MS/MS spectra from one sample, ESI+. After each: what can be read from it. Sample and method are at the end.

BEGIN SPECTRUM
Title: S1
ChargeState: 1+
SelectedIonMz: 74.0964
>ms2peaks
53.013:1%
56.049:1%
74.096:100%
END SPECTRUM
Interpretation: Tentative composition C4H12N+. This scan alone may not settle the call. tR 53 s. Collision energy 35.

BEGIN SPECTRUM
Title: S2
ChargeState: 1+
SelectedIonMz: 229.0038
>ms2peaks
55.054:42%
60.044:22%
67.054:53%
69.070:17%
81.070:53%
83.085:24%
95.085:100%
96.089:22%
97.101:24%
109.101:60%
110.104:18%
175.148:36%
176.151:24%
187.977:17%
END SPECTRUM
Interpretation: Reads as inorganic or metal-containing ion. This scan alone may not settle the call. tR 54 s. Collision energy 35.

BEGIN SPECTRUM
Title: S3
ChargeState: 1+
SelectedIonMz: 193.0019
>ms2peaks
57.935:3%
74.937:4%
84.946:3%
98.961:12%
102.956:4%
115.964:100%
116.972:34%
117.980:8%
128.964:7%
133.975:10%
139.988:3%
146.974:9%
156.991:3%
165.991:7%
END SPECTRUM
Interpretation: Reads as inorganic or metal-containing ion. tR 24 s. Collision energy 35.

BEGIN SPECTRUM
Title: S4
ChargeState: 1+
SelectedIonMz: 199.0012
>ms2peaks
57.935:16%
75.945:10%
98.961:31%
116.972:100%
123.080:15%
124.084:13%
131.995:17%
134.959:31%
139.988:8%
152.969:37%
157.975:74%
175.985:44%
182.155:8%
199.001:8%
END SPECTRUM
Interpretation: Reads as inorganic or metal-containing ion. tR 33 s. Collision energy 35.

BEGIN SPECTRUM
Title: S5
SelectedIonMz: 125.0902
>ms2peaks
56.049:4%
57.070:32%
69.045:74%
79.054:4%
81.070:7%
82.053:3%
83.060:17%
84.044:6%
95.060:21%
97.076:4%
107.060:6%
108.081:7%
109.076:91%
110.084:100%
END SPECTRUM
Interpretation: Composition C6H10N3+; not identified further. What was isolated is the M+1 isotope of that ion. The spectrum may be mixed. tR 29 s. Collision energy 35.

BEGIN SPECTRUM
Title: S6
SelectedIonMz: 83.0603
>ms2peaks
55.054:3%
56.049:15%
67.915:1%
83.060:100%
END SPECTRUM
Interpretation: C4H7N2+; most likely C4H6N2 as [M+H]+. No structure assigned. tR 51 s. Collision energy 35.
Peaks: m/z 56.049 C3H6N+ (HCN lost); m/z 83.060 C4H7N2+ precursor
Ranked candidates for C4H6N2 [M+H]+: Fomepizole, Cc1cn[nH]c1: 0.17; 1-Methylimidazole, Cn1ccnc1: 0.07; 2-Methylimidazole, Cc1ncc[nH]1: 0.07; other: 0.69

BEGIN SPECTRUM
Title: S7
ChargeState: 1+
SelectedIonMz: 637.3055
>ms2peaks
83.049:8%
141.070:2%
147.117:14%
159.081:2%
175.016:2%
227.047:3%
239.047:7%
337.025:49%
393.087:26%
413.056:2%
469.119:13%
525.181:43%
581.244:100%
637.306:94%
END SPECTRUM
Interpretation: [M+H]+ of C33H50O8P2; a weak lead is CC(C)(C)c1ccc(OP2(=O)OCC3(CO2)COP(=O)(Oc2ccc(C(C)(C)C)cc2C(C)(C)C)OC3)c(C(C)(C)C)c1 or something close to it. Likely class: Organic phosphoric acids and derivatives. tR 49 s. Collision energy 35.
Peaks: m/z 83.049 C5H7O+; m/z 147.117 C11H15+; m/z 239.047 C11H12O4P+; m/z 337.025 C11H15O8P2+; m/z 393.087 C15H23O8P2+; m/z 469.119 C21H27O8P2+ (C12H24 lost); m/z 525.181 C25H35O8P2+ (C8H16 lost); m/z 581.244 C29H43O8P2+ (C4H8 lost); m/z 637.306 C33H51O8P2+ precursor
Ranked candidates for C33H50O8P2 [M+H]+: CC(C)(C)c1ccc(OP2(=O)OCC3(CO2)COP(=O)(Oc2ccc(C(C)(C)C)cc2C(C)(C)C)OC3)c(C(C)(C)C)c1: 0.38; other: 0.62

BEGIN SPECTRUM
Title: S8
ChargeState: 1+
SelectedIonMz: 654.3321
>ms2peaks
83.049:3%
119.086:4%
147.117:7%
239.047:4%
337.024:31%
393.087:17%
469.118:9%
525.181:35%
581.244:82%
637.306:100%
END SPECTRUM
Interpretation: C33H54NO8P2+; most likely C33H50O8P2 as [M+NH4]+. No structure assigned. Likely class: Organic phosphoric acids and derivatives. tR 49 s. Collision energy 35.
Peaks: m/z 147.117 C11H15+; m/z 239.047 C11H12O4P+; m/z 337.024 C11H15O8P2+; m/z 393.087 C15H23O8P2+; m/z 469.118 C21H27O8P2+ (C12H27N lost); m/z 525.181 C25H35O8P2+ (C8H19N lost); m/z 581.244 C29H43O8P2+ (C4H11N lost); m/z 637.306 C33H51O8P2+ (NH3 lost)
Ranked candidates for C33H50O8P2 [M+NH4]+: CC(C)(C)c1ccc(OP2(=O)OCC3(CO2)COP(=O)(Oc2ccc(C(C)(C)C)cc2C(C)(C)C)OC3)c(C(C)(C)C)c1: 0.44; other: 0.56

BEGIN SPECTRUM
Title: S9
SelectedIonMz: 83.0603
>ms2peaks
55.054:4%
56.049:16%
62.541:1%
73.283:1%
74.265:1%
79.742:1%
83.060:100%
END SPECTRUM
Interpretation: C4H7N2+; most likely C4H6N2 as [M+H]+. No structure assigned. This scan alone may not settle the call. tR 24 s. Collision energy 35.
Peaks: m/z 56.049 C3H6N+ (HCN lost); m/z 83.060 C4H7N2+ precursor
Ranked candidates for C4H6N2 [M+H]+: Fomepizole, Cc1cn[nH]c1: 0.28; 1-Methylimidazole, Cn1ccnc1: 0.04; 4-methylimidazole, Cc1cnc[nH]1: 0.03; other: 0.65

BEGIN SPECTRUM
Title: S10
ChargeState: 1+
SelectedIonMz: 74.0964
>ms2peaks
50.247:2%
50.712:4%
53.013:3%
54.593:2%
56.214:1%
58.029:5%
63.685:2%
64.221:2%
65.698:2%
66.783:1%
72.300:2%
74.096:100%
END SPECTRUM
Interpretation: Tentative composition C4H12N+. May be an in-source fragment. tR 43 s. Collision energy 35.

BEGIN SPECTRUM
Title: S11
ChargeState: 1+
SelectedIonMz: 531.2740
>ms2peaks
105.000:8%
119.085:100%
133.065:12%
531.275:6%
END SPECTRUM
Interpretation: By mass alone: 119.085 C9H11+. Formula candidates: C28H44NaO6S+ (score 0.09, explains 100%). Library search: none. tR 50 s. Collision energy 35.

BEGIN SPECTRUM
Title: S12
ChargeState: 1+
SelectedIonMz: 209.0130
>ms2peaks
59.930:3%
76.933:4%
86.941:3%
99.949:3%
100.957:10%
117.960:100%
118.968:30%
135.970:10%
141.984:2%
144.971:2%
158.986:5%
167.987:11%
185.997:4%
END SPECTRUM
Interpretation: Reads as inorganic or metal-containing ion. tR 24 s. Collision energy 35.

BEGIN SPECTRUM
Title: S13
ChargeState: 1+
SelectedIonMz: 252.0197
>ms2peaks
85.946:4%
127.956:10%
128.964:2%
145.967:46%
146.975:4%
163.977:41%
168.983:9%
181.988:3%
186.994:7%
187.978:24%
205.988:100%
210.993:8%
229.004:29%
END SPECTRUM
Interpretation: Reads as inorganic or metal-containing ion. tR 23 s. Collision energy 35.

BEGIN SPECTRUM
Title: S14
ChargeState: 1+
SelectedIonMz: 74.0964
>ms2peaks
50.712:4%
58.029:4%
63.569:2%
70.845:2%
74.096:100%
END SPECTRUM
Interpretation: Tentative composition C4H12N+. This scan alone may not settle the call. tR 26 s. Collision energy 35.

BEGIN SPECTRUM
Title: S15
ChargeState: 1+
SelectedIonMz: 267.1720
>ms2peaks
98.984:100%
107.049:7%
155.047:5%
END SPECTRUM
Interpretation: Likely Tributyl phosphate, CCCCOP(=O)(OCCCC)OCCCC (C12H27O4P, [M+H]+). Likely class: Organic phosphoric acids and derivatives. tR 53 s. Collision energy 35.
Peaks: m/z 98.984 H4O4P+ (C12H24 lost); m/z 107.049 C7H7O+ (C5H21O3P lost); m/z 155.047 C4H12O4P+ (C8H16 lost)
Ranked candidates for C12H27O4P [M+H]+: Tributyl phosphate, CCCCOP(=O)(OCCCC)OCCCC: 0.89; other: 0.11

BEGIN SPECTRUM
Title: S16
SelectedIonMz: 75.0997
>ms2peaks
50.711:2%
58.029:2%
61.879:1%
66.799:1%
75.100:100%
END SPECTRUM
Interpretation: Composition C4H12N+; not identified further. What was isolated is the M+1 isotope of that ion. tR 19 s. Collision energy 35.

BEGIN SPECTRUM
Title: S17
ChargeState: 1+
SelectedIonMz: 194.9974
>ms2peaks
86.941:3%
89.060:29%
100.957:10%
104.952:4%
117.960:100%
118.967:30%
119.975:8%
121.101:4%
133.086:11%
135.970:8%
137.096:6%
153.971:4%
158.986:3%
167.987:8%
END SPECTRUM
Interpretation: Reads as inorganic or metal-containing ion. The spectrum may be mixed. tR 27 s. Collision energy 35.

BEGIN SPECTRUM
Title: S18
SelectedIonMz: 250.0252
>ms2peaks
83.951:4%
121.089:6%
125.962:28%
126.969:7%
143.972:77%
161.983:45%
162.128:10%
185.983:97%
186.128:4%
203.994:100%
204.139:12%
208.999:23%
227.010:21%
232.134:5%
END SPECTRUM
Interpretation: Reads as inorganic or metal-containing ion. tR 33 s. Collision energy 35.

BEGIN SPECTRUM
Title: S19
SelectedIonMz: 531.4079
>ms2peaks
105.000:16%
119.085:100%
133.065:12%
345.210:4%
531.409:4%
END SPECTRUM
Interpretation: [M+H]+ of C30H58O5S; a weak lead is Didodecyl 3,3'-sulphinylbispropionate, CCCCCCCCCCCCOC(=O)CC[S+]([O-])CCC(=O)OCCCCCCCCCCCC or something close to it. The spectrum may be mixed. tR 51 s. Collision energy 35.
Peaks: m/z 105.000 C3H5O2S+; m/z 119.085 C9H11+; m/z 133.065 C9H9O+; m/z 531.409 C30H59O5S+ precursor
Ranked candidates for C30H58O5S [M+H]+: Didodecyl 3,3'-sulphinylbispropionate, CCCCCCCCCCCCOC(=O)CC[S+]([O-])CCC(=O)OCCCCCCCCCCCC: 0.54; other: 0.46

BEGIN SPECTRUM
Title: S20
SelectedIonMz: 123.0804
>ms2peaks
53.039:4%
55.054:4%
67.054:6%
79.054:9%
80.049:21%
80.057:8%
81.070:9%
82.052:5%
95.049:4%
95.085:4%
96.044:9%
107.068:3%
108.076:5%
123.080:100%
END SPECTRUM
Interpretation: C8H11O+; most likely C8H10O as [M+H]+. No structure assigned. The spectrum may be mixed. tR 38 s. Collision energy 35.

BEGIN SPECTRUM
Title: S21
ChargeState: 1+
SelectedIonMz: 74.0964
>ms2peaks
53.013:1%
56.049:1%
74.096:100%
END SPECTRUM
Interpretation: Tentative composition C4H12N+. This scan alone may not settle the call. tR 48 s. Collision energy 35.

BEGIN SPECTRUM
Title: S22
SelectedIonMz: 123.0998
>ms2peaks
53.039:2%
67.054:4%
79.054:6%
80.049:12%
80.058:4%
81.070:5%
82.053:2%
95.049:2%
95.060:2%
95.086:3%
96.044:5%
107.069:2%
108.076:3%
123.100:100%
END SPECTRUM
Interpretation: Composition C8H12N+; not identified further. What was isolated is the M+1 isotope of that ion. The spectrum may be mixed. tR 44 s. Collision energy 35.

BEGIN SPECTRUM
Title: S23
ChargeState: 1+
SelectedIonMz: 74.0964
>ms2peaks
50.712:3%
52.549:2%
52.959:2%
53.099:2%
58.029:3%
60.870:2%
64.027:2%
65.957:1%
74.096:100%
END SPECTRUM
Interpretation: Composition C4H12N+; not identified further. May be an in-source fragment. tR 49 s. Collision energy 35.

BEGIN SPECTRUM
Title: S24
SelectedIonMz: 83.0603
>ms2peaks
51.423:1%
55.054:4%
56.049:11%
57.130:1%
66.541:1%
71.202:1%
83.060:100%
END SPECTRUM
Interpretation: C4H7N2+; most likely C4H6N2 as [M+H]+. No structure assigned. tR 19 s. Collision energy 35.
Peaks: m/z 56.049 C3H6N+ (HCN lost); m/z 83.060 C4H7N2+ precursor
Ranked candidates for C4H6N2 [M+H]+: Fomepizole, Cc1cn[nH]c1: 0.09; 4-methylimidazole, Cc1cnc[nH]1: 0.05; N-methylpyrazole, Cn1cccn1: 0.04; 5-methyl-1H-pyrazole, Cc1ccn[nH]1: 0.03; 1-Methylimidazole, Cn1ccnc1: 0.03; other: 0.76

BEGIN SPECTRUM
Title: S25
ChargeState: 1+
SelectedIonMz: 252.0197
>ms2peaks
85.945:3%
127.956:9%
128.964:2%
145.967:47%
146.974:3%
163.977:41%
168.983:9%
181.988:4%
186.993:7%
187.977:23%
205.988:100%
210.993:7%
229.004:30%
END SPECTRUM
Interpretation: Reads as inorganic or metal-containing ion. tR 45 s. Collision energy 35.

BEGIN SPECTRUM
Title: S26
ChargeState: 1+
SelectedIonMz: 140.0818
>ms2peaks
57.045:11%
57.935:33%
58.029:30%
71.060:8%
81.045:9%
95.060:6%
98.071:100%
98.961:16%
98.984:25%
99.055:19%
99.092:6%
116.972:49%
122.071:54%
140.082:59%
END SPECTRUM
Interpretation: C6H10N3O+; most likely C6H9N3O as [M+H]+. No structure assigned. tR 42 s. Collision energy 35.
Peaks: m/z 57.045 C2H5N2+ (C4H5NO lost); m/z 58.029 C2H4NO+ (C4H6N2 lost); m/z 71.060 C3H7N2+ (C3H3NO lost); m/z 81.045 C4H5N2+ (C2H5NO lost); m/z 95.060 C5H7N2+ (CH3NO lost); m/z 98.071 C4H8N3+ (C2H2O lost); m/z 99.055 C4H7N2O+ (C2H3N lost); m/z 122.071 C6H8N3+ (H2O lost); m/z 140.082 C6H10N3O+ precursor
Ranked candidates for C6H9N3O [M+H]+: 4-Amino-5-hydroxymethyl-2-methylpyrimidine, Cc1ncc(CO)c(=N)[nH]1: 0.04; N-(1-methylpyrazol-4-yl)acetamide, CC(=O)Nc1cnn(C)c1: 0.04; N-(5-methyl-1H-pyrazol-4-yl)acetamide, CC(=O)Nc1cn[nH]c1C: 0.03; other: 0.89

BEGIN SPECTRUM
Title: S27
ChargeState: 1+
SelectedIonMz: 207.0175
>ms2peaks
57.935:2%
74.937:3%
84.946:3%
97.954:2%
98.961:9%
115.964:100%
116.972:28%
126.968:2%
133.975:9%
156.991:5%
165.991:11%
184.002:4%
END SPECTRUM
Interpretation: Reads as inorganic or metal-containing ion. tR 34 s. Collision energy 35.

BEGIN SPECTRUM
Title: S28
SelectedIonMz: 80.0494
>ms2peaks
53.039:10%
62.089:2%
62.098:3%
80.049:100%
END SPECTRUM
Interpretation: Composition C5H6N+; not identified further. tR 39 s. Collision energy 35.
Peaks: m/z 53.039 C4H5+ (HCN lost); m/z 80.049 C5H6N+ precursor

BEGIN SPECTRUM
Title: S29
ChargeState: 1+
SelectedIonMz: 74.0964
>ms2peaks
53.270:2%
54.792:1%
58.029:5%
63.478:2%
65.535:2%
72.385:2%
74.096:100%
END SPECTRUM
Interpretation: Tentative composition C4H12N+. This scan alone may not settle the call. tR 32 s. Collision energy 35.

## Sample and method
Organism or sample type: Homo sapiens
Acquired on: Thermo Orbitrap Fusion Lumos Tribrid
Sample: material: pre-infusion CD19 CAR-T cells; clinical group: leukemia; method: HILIC positive mode; sample source: CAR-T cells; outcome: Long term responders
Dataset: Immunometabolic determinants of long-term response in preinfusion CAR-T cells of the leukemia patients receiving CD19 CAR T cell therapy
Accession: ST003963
